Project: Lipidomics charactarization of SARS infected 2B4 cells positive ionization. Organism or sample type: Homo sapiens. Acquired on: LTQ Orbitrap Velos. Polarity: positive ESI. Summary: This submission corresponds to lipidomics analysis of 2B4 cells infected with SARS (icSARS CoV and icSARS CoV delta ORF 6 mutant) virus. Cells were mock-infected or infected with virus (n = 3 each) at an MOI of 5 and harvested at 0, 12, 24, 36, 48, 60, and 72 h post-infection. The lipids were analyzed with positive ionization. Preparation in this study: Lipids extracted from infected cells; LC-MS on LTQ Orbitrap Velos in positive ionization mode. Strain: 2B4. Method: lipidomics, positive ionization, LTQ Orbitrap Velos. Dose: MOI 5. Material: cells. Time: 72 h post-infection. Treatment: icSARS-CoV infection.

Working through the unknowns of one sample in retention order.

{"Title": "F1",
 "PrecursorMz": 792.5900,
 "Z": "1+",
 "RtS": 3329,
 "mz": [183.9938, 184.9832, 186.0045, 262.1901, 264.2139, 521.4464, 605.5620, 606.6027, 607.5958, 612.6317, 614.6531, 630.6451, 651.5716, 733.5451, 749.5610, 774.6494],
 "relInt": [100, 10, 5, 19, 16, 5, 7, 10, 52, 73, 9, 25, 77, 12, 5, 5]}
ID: Tentative composition C46H83NO7P+. A better scan would help confirm this. Estimated probability 0.82.
Annotated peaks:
651.5716: C44H75O3+
605.5620: C36H78O4P+

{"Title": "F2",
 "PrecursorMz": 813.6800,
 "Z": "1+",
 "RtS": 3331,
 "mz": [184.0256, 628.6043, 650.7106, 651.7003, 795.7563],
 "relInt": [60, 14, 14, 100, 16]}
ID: Tentatively the lipid SM 42:2;O2 (C47H93N2O6P, [M+H]+). A better scan would help confirm this. Estimated probability 0.57.
Annotated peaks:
651.7003: C44H91O2+
628.6043: C42H78NO2+

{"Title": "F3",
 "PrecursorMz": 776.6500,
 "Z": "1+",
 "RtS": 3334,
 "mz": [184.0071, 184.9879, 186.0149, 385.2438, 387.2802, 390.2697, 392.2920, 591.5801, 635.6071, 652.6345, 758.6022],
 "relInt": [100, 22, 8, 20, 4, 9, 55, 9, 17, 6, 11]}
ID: Tentative composition C44H91NO7P+. A better scan would help confirm this.

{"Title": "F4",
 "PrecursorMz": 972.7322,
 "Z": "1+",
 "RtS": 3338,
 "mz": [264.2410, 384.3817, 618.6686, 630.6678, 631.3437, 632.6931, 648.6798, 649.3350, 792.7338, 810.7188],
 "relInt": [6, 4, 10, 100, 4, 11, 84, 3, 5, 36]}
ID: Likely formula C54H101NO13 ([M+H]+, ion C54H102NO13+). Class: Sphingolipids. A better scan would help confirm this. Estimated probability 0.87.
Annotated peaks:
810.7188: C49H96NO7+

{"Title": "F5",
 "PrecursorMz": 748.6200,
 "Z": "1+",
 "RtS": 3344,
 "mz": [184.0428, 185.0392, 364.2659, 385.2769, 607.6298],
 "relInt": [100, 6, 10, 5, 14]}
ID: Tentative composition C42H87NO7P+. A better scan would help confirm this. Estimated probability 0.67.

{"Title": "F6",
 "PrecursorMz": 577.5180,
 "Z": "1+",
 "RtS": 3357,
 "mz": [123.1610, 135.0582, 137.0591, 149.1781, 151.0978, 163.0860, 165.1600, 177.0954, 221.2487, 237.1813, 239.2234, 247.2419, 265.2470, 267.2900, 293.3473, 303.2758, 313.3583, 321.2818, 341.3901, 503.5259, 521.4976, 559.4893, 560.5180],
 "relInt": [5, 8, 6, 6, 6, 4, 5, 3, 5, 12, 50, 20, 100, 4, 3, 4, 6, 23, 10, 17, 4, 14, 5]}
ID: Tentative composition C37H69O4+. Some main peaks are unassigned, so the spectrum may be mixed.

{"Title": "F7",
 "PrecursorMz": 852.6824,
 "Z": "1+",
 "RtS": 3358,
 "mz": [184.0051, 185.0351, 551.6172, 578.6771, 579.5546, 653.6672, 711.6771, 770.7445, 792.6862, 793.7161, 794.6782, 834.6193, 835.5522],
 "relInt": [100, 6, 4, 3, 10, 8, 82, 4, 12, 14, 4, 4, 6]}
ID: Tentative composition C50H95NO7P+. A better scan would help confirm this.

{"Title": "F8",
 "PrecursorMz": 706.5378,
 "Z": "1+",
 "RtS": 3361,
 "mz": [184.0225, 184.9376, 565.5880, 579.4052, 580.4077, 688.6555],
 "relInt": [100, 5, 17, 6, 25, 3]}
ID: Tentative composition C38H77NO8P+. A better scan would help confirm this.

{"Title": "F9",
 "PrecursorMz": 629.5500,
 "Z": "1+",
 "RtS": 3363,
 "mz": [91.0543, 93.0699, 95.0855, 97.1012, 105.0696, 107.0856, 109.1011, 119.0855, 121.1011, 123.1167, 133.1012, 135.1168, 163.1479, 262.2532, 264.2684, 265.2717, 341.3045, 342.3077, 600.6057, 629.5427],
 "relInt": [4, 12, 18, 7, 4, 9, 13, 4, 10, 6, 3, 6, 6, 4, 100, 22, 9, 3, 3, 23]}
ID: Low-mass fragments fit 163.1479 C12H19+, 135.1168 C10H15+, 123.1167 C9H15+, 121.1011 C9H13+, 109.1011 C8H13+, 107.0856 C8H11+, 97.1012 C7H13+, 95.0855 C7H11+, 93.0699 C7H9+.

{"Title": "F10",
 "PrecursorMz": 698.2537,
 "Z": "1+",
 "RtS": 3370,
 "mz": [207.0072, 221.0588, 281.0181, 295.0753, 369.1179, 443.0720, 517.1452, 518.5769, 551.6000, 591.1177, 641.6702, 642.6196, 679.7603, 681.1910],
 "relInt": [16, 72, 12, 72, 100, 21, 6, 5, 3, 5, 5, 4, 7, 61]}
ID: Likely siloxane background ion. A better scan would help confirm this. Estimated probability 0.93.

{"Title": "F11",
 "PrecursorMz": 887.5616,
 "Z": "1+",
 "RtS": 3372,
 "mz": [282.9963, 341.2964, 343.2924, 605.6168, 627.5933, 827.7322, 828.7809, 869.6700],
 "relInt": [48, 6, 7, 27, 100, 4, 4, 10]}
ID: Likely formula C47H83O13P ([M+H]+, ion C47H84O13P+). A better scan would help confirm this. Estimated probability 0.78.
Annotated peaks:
627.5933: C39H79O5+

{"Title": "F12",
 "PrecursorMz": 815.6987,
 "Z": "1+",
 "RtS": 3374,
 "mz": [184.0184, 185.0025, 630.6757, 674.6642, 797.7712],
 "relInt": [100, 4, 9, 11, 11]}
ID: Tentative composition C47H96N2O6P+.

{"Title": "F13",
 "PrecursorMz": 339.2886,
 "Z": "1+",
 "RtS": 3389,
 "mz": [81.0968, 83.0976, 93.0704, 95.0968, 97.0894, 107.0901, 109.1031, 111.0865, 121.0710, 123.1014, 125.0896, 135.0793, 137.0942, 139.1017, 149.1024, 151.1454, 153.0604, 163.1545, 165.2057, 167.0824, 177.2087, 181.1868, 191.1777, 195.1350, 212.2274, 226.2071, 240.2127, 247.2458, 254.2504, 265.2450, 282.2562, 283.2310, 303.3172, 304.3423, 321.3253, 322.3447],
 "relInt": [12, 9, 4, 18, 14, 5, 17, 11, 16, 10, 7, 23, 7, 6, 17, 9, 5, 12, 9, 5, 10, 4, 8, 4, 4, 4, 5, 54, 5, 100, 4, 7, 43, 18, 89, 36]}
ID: Ion formula C21H39O3+; adduct and structure open. A better scan would help confirm this. Some main peaks are unassigned, so the spectrum may be mixed.

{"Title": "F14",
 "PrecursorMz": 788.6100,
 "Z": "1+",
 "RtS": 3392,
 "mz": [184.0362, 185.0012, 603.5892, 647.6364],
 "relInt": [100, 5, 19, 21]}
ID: Tentative composition C44H85NO8P+. The selected precursor is its M+2 isotope peak. Estimated probability 0.53.

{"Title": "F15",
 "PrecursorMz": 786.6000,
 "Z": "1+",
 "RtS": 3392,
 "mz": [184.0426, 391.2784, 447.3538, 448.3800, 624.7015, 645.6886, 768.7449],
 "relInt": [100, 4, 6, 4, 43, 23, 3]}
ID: Tentative composition C44H85NO8P+. Estimated probability 0.71.
Annotated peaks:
448.3800: C28H50NO3+

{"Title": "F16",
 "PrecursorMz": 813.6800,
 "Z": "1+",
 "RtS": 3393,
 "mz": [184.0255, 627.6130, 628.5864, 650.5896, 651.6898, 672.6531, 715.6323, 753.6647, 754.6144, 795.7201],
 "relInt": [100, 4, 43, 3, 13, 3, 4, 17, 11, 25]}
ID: Tentative composition C47H94N2O6P+. A better scan would help confirm this.
